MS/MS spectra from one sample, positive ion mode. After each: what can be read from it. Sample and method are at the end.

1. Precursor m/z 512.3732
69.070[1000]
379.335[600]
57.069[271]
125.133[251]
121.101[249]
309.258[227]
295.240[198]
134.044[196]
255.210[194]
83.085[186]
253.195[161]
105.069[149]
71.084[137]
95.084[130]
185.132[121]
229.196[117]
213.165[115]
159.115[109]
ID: Ion formula probably C32H50NO4+. tR 718 s.
Peaks:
  379.335: C28H43+
  309.258: C23H33+
  295.240: C22H31+
  255.210: C19H27+
  253.195: C19H25+
  185.132: C14H17+
  134.044: C4H8NO4+
  125.133: C9H17+
  121.101: C9H13+
  105.069: C8H9+
  95.084: C7H11+
  83.085: C6H11+
  69.070: C5H9+
  57.069: C4H9+
Possible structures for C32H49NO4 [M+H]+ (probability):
  1-(ergostan-3beta-yl)-aspartate, CC(C)C(C)C=CC(C)C1CCC2C3=CC=C4CC(OC(=O)C(N)CC(=O)O)CCC4(C)C3CCC21C, p=0.29
  none of these, p=0.71

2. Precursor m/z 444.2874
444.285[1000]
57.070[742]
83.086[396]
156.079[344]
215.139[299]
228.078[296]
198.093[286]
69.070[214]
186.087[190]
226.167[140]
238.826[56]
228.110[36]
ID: Low-mass fragments fit 69.070 C5H9+, 57.070 C4H9+. No formula scored well. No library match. tR 718 s.

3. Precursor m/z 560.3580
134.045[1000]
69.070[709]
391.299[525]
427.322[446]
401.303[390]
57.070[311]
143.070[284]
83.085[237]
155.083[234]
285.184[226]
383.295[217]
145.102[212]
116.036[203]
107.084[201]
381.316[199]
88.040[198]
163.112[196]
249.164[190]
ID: Ion formula probably C32H50NO7+. tR 719 s.
Peaks:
  427.322: C31H41N+•
  401.303: C26H41O3+
  391.299: C28H39O+
  383.295: C26H39O2+
  285.184: C19H25O2+
  249.164: C19H21+
  163.112: C11H15O+
  143.070: C7H11O3+
  134.045: C4H8NO4+
  88.040: C3H6NO2+
  83.085: C6H11+
  69.070: C5H9+
  57.070: C4H9+

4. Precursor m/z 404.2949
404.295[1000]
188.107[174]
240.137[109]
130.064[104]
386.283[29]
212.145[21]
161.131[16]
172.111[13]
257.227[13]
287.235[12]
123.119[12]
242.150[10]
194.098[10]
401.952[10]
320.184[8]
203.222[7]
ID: C28H38NO+; most likely C28H37NO as [M+H]+. No structure assigned. This scan alone may not settle the call. tR 721 s.
Peaks:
  404.295: precursor
  386.283: C28H36N+ loss of H2O
  257.227: C19H29+
  240.137: C16H18NO+
  188.107: C12H14NO+
  172.111: C12H14N+
  130.064: C9H8N+

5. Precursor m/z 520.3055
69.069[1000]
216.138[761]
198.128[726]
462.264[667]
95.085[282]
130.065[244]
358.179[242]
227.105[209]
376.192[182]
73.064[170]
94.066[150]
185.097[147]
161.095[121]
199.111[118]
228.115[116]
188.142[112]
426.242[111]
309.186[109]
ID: Ion formula probably C32H42NO5+. This scan alone may not settle the call. tR 722 s.
Peaks:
  462.264: C29H36NO4+ loss of C3H6O
  426.242: C29H32NO2+ loss of C3H10O3
  358.179: C24H24NO2+
  309.186: C21H25O2+
  228.115: C15H16O2+•
  216.138: C14H18NO+
  199.111: C14H15O+
  198.128: C14H16N+
  188.142: C13H18N+
  161.095: C11H13O+
  130.065: C9H8N+
  95.085: C7H11+
  73.064: C4H9O+
  69.069: C5H9+

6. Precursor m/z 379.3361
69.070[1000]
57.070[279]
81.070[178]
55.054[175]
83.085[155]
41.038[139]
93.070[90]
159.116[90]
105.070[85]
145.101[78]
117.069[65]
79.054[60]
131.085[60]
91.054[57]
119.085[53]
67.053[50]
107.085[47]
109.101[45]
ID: The ion is C28H43+. Class: Steroids and steroid derivatives. This scan alone may not settle the call. tR 724 s.
Peaks:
  159.116: C12H15+
  145.101: C11H13+
  131.085: C10H11+
  119.085: C9H11+
  117.069: C9H9+
  109.101: C8H13+
  107.085: C8H11+
  105.070: C8H9+
  93.070: C7H9+
  91.054: C7H7+
  83.085: C6H11+
  81.070: C6H9+
  79.054: C6H7+
  69.070: C5H9+
  67.053: C5H7+
  57.070: C4H9+
  55.054: C4H7+
  41.038: C3H5+
Possible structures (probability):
  Ergosterol, CC(C)C(C)C=CC(C)C1CCC2C3=CC=C4CC(O)CCC4(C)C3CCC21C as [M+H-H2O]+, p=0.23
  CC(C)C(C)C=CC(C)C1CCC2C3C(O)C=C4CC(O)CCC4(C)C3CCC12C as [M+H-2H2O]+, p=0.07
  CC1=C(C=CC2=CCCC3(C)C2CCC3C(C)C=CC(C)C(C)C)CC(O)CC1 as [M+H-H2O]+, p=0.04
  ergosta-7,22-diene-3beta,6beta-diol, CC(C)C(C)C=CC(C)C1CCC2C3=CC(O)C4CC(O)CCC4(C)C3CCC21C as [M+H-2H2O]+, p=0.03
  none of these, p=0.63

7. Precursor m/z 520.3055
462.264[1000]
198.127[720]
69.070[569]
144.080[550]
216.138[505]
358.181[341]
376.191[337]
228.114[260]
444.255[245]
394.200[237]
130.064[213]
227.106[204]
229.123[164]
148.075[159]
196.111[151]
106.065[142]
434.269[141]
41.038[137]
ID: Ion formula probably C32H42NO5+. tR 724 s.
Peaks:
  462.264: C29H36NO4+ loss of C3H6O
  434.269: C28H36NO3+ loss of C4H6O2
  394.200: C24H28NO4+
  376.191: C24H26NO3+
  228.114: C15H16O2+•
  227.106: C15H15O2+
  216.138: C14H18NO+
  198.127: C14H16N+
  196.111: C14H14N+
  148.075: C9H10NO+
  144.080: C10H10N+
  130.064: C9H8N+
  106.065: C7H8N+
  69.070: C5H9+
  41.038: C3H5+

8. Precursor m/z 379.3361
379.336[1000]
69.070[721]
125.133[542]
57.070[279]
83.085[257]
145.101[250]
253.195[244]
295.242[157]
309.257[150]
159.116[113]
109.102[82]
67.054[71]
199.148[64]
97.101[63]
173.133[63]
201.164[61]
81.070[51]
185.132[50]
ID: [M+H-H2O]+ of C28H44O; best candidate, uncertain: Ergosterol, CC(C)C(C)C=CC(C)C1CCC2C3=CC=C4CC(O)CCC4(C)C3CCC21C. Class: Steroids and steroid derivatives. tR 725 s.
Peaks:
  379.336: precursor
  309.257: C23H33+ loss of C5H10
  295.242: C22H31+ loss of C6H12
  253.195: C19H25+
  201.164: C15H21+
  199.148: C15H19+
  185.132: C14H17+
  173.133: C13H17+
  159.116: C12H15+
  145.101: C11H13+
  125.133: C9H17+
  109.102: C8H13+
  97.101: C7H13+
  83.085: C6H11+
  81.070: C6H9+
  69.070: C5H9+
  67.054: C5H7+
  57.070: C4H9+
Possible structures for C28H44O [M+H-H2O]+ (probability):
  Ergosterol, CC(C)C(C)C=CC(C)C1CCC2C3=CC=C4CC(O)CCC4(C)C3CCC21C, p=0.56
  none of these, p=0.44

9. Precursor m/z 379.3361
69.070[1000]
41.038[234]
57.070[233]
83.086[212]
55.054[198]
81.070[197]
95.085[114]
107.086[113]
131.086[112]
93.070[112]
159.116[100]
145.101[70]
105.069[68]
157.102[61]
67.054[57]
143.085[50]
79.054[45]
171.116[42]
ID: The ion is C28H43+. Class: Steroids and steroid derivatives. This scan alone may not settle the call. tR 725 s.
Peaks:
  171.116: C13H15+
  159.116: C12H15+
  157.102: C12H13+
  145.101: C11H13+
  143.085: C11H11+
  131.086: C10H11+
  107.086: C8H11+
  105.069: C8H9+
  95.085: C7H11+
  93.070: C7H9+
  83.086: C6H11+
  81.070: C6H9+
  79.054: C6H7+
  69.070: C5H9+
  67.054: C5H7+
  57.070: C4H9+
  55.054: C4H7+
  41.038: C3H5+
Possible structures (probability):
  Ergosterol, CC(C)C(C)C=CC(C)C1CCC2C3=CC=C4CC(O)CCC4(C)C3CCC21C as [M+H-H2O]+, p=0.23
  CC(C)C(C)C=CC(C)C1CCC2C3C(O)C=C4CC(O)CCC4(C)C3CCC12C as [M+H-2H2O]+, p=0.07
  CC1=C(C=CC2=CCCC3(C)C2CCC3C(C)C=CC(C)C(C)C)CC(O)CC1 as [M+H-H2O]+, p=0.04
  ergosta-7,22-diene-3beta,6beta-diol, CC(C)C(C)C=CC(C)C1CCC2C3=CC(O)C4CC(O)CCC4(C)C3CCC21C as [M+H-2H2O]+, p=0.03
  none of these, p=0.63

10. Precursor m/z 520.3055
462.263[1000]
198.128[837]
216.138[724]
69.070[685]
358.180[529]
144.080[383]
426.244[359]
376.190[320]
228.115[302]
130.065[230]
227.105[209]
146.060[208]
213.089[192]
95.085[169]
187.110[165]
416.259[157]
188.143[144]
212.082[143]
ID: Ion formula probably C32H42NO5+. tR 726 s.
Peaks:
  462.263: C29H36NO4+ loss of C3H6O
  416.259: C28H34NO2+
  376.190: C24H26NO3+
  358.180: C24H24NO2+
  228.115: C15H16O2+•
  227.105: C15H15O2+
  216.138: C14H18NO+
  212.082: C14H12O2+•
  198.128: C14H16N+
  188.143: C13H18N+
  187.110: C13H15O+
  146.060: C9H8NO+
  144.080: C10H10N+
  130.065: C9H8N+
  95.085: C7H11+
  69.070: C5H9+

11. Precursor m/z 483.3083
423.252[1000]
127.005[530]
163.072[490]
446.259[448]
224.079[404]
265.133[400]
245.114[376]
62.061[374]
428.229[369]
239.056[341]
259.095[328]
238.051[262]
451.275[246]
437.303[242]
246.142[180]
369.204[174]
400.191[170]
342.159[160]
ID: The ion is C28H44NaO5+. This scan alone may not settle the call. Some main peaks are unassigned, so the spectrum may be mixed. tR 726 s.

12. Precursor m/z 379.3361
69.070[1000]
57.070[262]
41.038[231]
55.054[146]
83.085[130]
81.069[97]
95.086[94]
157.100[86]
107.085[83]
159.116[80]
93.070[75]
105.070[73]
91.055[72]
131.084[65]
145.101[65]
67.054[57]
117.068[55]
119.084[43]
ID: The ion is C28H43+. Class: Steroids and steroid derivatives. This scan alone may not settle the call. tR 728 s.
Peaks:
  159.116: C12H15+
  157.100: C12H13+
  145.101: C11H13+
  131.084: C10H11+
  107.085: C8H11+
  105.070: C8H9+
  95.086: C7H11+
  93.070: C7H9+
  91.055: C7H7+
  83.085: C6H11+
  81.069: C6H9+
  69.070: C5H9+
  67.054: C5H7+
  57.070: C4H9+
  55.054: C4H7+
  41.038: C3H5+
Possible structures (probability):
  Ergosterol, CC(C)C(C)C=CC(C)C1CCC2C3=CC=C4CC(O)CCC4(C)C3CCC21C as [M+H-H2O]+, p=0.23
  CC(C)C(C)C=CC(C)C1CCC2C3C(O)C=C4CC(O)CCC4(C)C3CCC12C as [M+H-2H2O]+, p=0.07
  CC1=C(C=CC2=CCCC3(C)C2CCC3C(C)C=CC(C)C(C)C)CC(O)CC1 as [M+H-H2O]+, p=0.04
  ergosta-7,22-diene-3beta,6beta-diol, CC(C)C(C)C=CC(C)C1CCC2C3=CC(O)C4CC(O)CCC4(C)C3CCC21C as [M+H-2H2O]+, p=0.03
  none of these, p=0.63

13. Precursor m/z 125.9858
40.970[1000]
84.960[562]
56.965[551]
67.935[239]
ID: Reads as inorganic or metal-containing ion. tR 730 s.

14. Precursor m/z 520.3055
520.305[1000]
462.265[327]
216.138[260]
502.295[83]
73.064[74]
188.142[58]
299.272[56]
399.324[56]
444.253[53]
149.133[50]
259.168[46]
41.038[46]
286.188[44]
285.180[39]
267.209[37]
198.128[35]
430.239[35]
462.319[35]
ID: Ion formula probably C32H42NO5+. tR 730 s.
Peaks:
  520.305: precursor
  502.295: C32H40NO4+ loss of H2O
  462.265: C29H36NO4+ loss of C3H6O
  444.253: C29H34NO3+ loss of C3H8O2
  299.272: C22H35+
  259.168: C17H23O2+
  216.138: C14H18NO+
  198.128: C14H16N+
  73.064: C4H9O+
  41.038: C3H5+

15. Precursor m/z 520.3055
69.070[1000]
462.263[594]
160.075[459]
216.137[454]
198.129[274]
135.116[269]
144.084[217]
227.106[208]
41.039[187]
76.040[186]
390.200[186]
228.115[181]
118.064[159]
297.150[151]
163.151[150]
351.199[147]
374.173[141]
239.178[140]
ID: Ion formula probably C32H42NO5+. This scan alone may not settle the call. tR 730 s.
Peaks:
  462.263: C29H36NO4+ loss of C3H6O
  374.173: C24H24NO3+
  297.150: C22H19N+•
  239.178: C18H23+
  227.106: C15H15O2+
  216.137: C14H18NO+
  160.075: C10H10NO+
  135.116: C10H15+
  118.064: C8H8N+
  76.040: C2H6NO2+
  69.070: C5H9+
  41.039: C3H5+

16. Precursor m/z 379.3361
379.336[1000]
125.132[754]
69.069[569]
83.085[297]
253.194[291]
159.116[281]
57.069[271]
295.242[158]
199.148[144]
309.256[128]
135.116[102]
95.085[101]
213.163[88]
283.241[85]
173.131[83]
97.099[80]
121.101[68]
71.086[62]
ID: [M+H-H2O]+ of C28H44O; best candidate, uncertain: Ergosterol, CC(C)C(C)C=CC(C)C1CCC2C3=CC=C4CC(O)CCC4(C)C3CCC21C. Class: Steroids and steroid derivatives. tR 731 s.
Peaks:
  379.336: precursor
  309.256: C23H33+ loss of C5H10
  295.242: C22H31+ loss of C6H12
  283.241: C21H31+ loss of C7H12
  253.194: C19H25+
  213.163: C16H21+
  199.148: C15H19+
  159.116: C12H15+
  135.116: C10H15+
  125.132: C9H17+
  121.101: C9H13+
  95.085: C7H11+
  83.085: C6H11+
  71.086: C5H11+
  69.069: C5H9+
  57.069: C4H9+
Possible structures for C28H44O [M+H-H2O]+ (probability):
  Ergosterol, CC(C)C(C)C=CC(C)C1CCC2C3=CC=C4CC(O)CCC4(C)C3CCC21C, p=0.55
  none of these, p=0.45

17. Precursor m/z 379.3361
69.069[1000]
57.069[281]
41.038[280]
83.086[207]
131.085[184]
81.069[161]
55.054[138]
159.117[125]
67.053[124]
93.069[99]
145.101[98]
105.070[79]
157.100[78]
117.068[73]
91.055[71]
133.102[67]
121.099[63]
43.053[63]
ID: The ion is C28H43+. Class: Steroids and steroid derivatives. This scan alone may not settle the call. tR 731 s.
Peaks:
  159.117: C12H15+
  145.101: C11H13+
  133.102: C10H13+
  131.085: C10H11+
  105.070: C8H9+
  93.069: C7H9+
  91.055: C7H7+
  83.086: C6H11+
  81.069: C6H9+
  69.069: C5H9+
  57.069: C4H9+
  55.054: C4H7+
  41.038: C3H5+
Possible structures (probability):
  Ergosterol, CC(C)C(C)C=CC(C)C1CCC2C3=CC=C4CC(O)CCC4(C)C3CCC21C as [M+H-H2O]+, p=0.23
  CC(C)C(C)C=CC(C)C1CCC2C3C(O)C=C4CC(O)CCC4(C)C3CCC12C as [M+H-2H2O]+, p=0.07
  CC1=C(C=CC2=CCCC3(C)C2CCC3C(C)C=CC(C)C(C)C)CC(O)CC1 as [M+H-H2O]+, p=0.04
  ergosta-7,22-diene-3beta,6beta-diol, CC(C)C(C)C=CC(C)C1CCC2C3=CC(O)C4CC(O)CCC4(C)C3CCC21C as [M+H-2H2O]+, p=0.03
  none of these, p=0.63

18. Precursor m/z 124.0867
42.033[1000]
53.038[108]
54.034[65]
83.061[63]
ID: C6H10N3+; most likely C6H9N3 as [M+H]+. No structure assigned. tR 732 s.
Peaks:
  83.061: C4H7N2+ loss of C2H3N
  54.034: C3H4N+ loss of C3H6N2
  53.038: C4H5+ loss of C2H5N3
  42.033: C2H4N+ loss of C4H6N2
Possible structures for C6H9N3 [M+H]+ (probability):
  2,4,6-trimethyl-1,3,5-triazine, Cc1nc(C)nc(C)n1, p=0.18
  none of these, p=0.82

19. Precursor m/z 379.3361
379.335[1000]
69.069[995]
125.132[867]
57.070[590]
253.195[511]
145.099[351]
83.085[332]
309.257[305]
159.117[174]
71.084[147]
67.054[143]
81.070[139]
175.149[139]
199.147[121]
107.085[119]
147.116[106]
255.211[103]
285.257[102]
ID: [M+H-H2O]+ of C28H44O; best candidate, uncertain: Ergosterol, CC(C)C(C)C=CC(C)C1CCC2C3=CC=C4CC(O)CCC4(C)C3CCC21C. tR 732 s.
Peaks:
  379.335: precursor
  309.257: C23H33+ loss of C5H10
  285.257: C21H33+ loss of C7H10
  255.211: C19H27+
  253.195: C19H25+
  199.147: C15H19+
  159.117: C12H15+
  125.132: C9H17+
  107.085: C8H11+
  83.085: C6H11+
  81.070: C6H9+
  71.084: C5H11+
  69.069: C5H9+
  67.054: C5H7+
  57.070: C4H9+
Possible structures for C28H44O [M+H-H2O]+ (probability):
  Ergosterol, CC(C)C(C)C=CC(C)C1CCC2C3=CC=C4CC(O)CCC4(C)C3CCC21C, p=0.56
  none of these, p=0.44

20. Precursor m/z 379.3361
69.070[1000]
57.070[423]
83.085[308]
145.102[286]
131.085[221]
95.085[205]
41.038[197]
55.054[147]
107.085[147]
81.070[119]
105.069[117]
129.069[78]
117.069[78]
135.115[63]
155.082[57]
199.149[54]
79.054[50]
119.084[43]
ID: The ion is C28H43+. This scan alone may not settle the call. tR 732 s.
Peaks:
  145.102: C11H13+
  131.085: C10H11+
  129.069: C10H9+
  117.069: C9H9+
  107.085: C8H11+
  105.069: C8H9+
  95.085: C7H11+
  83.085: C6H11+
  81.070: C6H9+
  79.054: C6H7+
  69.070: C5H9+
  57.070: C4H9+
  55.054: C4H7+
  41.038: C3H5+
Possible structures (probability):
  Ergosterol, CC(C)C(C)C=CC(C)C1CCC2C3=CC=C4CC(O)CCC4(C)C3CCC21C as [M+H-H2O]+, p=0.23
  CC(C)C(C)C=CC(C)C1CCC2C3C(O)C=C4CC(O)CCC4(C)C3CCC12C as [M+H-2H2O]+, p=0.07
  CC1=C(C=CC2=CCCC3(C)C2CCC3C(C)C=CC(C)C(C)C)CC(O)CC1 as [M+H-H2O]+, p=0.04
  ergosta-7,22-diene-3beta,6beta-diol, CC(C)C(C)C=CC(C)C1CCC2C3=CC(O)C4CC(O)CCC4(C)C3CCC21C as [M+H-2H2O]+, p=0.03
  none of these, p=0.63

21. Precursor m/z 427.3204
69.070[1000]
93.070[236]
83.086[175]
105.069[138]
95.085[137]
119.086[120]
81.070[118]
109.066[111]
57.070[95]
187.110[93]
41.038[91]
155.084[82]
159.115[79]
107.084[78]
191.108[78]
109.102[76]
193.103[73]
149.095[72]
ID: C28H43O3+; most likely C28H42O3 as [M+H]+. No structure assigned. Class: Steroids and steroid derivatives. tR 733 s.
Peaks:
  149.095: C10H13O+
  119.086: C9H11+
  109.102: C8H13+
  105.069: C8H9+
  95.085: C7H11+
  93.070: C7H9+
  83.086: C6H11+
  81.070: C6H9+
  69.070: C5H9+
  57.070: C4H9+
  41.038: C3H5+
Possible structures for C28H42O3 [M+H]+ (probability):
  CC(C)=C(C)C=CC(C)C1CCC2C1(C)CCC1C23C=CC2(CC(O)CCC12C)OO3, p=0.38
  C=C(CCC(C)C1CCC2C34C=CC5(CC(O)CCC5(C)C3=CCC12C)OO4)C(C)C, p=0.09
  none of these, p=0.53

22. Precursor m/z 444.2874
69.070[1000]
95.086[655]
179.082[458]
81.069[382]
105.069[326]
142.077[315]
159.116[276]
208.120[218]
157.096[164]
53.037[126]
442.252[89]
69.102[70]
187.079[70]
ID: Low-mass fragments fit 159.116 C12H15+, 95.086 C7H11+, 81.069 C6H9+, 69.070 C5H9+. No formula scored well. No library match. tR 733 s.

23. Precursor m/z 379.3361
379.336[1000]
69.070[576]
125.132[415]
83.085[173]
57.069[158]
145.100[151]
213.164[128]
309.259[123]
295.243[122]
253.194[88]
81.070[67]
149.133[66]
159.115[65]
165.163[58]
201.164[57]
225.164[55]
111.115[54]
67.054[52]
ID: [M+H-H2O]+ of C28H44O; best candidate, uncertain: Ergosterol, CC(C)C(C)C=CC(C)C1CCC2C3=CC=C4CC(O)CCC4(C)C3CCC21C. Class: Steroids and steroid derivatives. tR 735 s.
Peaks:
  379.336: precursor
  295.243: C22H31+ loss of C6H12
  253.194: C19H25+
  225.164: C17H21+
  213.164: C16H21+
  201.164: C15H21+
  165.163: C12H21+
  145.100: C11H13+
  125.132: C9H17+
  83.085: C6H11+
  81.070: C6H9+
  69.070: C5H9+
  67.054: C5H7+
  57.069: C4H9+
Possible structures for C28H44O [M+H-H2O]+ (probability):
  Ergosterol, CC(C)C(C)C=CC(C)C1CCC2C3=CC=C4CC(O)CCC4(C)C3CCC21C, p=0.56
  none of these, p=0.44

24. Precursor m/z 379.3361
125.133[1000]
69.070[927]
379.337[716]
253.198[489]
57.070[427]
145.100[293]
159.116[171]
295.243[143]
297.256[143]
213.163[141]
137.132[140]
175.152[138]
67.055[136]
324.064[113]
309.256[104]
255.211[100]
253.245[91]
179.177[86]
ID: [M+H-H2O]+ of C28H44O; best candidate, uncertain: Ergosterol, CC(C)C(C)C=CC(C)C1CCC2C3=CC=C4CC(O)CCC4(C)C3CCC21C. Class: Steroids and steroid derivatives. tR 738 s.
Peaks:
  379.337: precursor
  309.256: C23H33+ loss of C5H10
  255.211: C19H27+
  213.163: C16H21+
  159.116: C12H15+
  145.100: C11H13+
  137.132: C10H17+
  125.133: C9H17+
  69.070: C5H9+
  67.055: C5H7+
  57.070: C4H9+
Possible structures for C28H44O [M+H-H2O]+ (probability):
  Ergosterol, CC(C)C(C)C=CC(C)C1CCC2C3=CC=C4CC(O)CCC4(C)C3CCC21C, p=0.55
  none of these, p=0.45

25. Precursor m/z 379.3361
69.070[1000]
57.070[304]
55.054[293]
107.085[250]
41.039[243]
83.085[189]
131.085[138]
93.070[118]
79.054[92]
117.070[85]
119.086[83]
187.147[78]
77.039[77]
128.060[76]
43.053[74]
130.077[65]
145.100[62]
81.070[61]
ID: The ion is C28H43+. Class: Steroids and steroid derivatives. This scan alone may not settle the call. tR 738 s.
Peaks:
  145.100: C11H13+
  131.085: C10H11+
  119.086: C9H11+
  117.070: C9H9+
  107.085: C8H11+
  93.070: C7H9+
  83.085: C6H11+
  81.070: C6H9+
  79.054: C6H7+
  77.039: C6H5+
  69.070: C5H9+
  57.070: C4H9+
  55.054: C4H7+
  43.053: C3H7+
  41.039: C3H5+
Possible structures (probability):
  Ergosterol, CC(C)C(C)C=CC(C)C1CCC2C3=CC=C4CC(O)CCC4(C)C3CCC21C as [M+H-H2O]+, p=0.23
  CC(C)C(C)C=CC(C)C1CCC2C3C(O)C=C4CC(O)CCC4(C)C3CCC12C as [M+H-2H2O]+, p=0.07
  CC1=C(C=CC2=CCCC3(C)C2CCC3C(C)C=CC(C)C(C)C)CC(O)CC1 as [M+H-H2O]+, p=0.04
  ergosta-7,22-diene-3beta,6beta-diol, CC(C)C(C)C=CC(C)C1CCC2C3=CC(O)C4CC(O)CCC4(C)C3CCC21C as [M+H-2H2O]+, p=0.03
  none of these, p=0.63

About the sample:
Organism: Aspergillus section Flavi
MS platform: Agilent Quadrupole Time-of-Flight LC/MS
Time: 7 days
Medium: Czapek yeast agar (CYA)
Material: agar culture plugs
Extract: isopropanol:ethyl acetate (1:3) with 1% formic acid
Dataset: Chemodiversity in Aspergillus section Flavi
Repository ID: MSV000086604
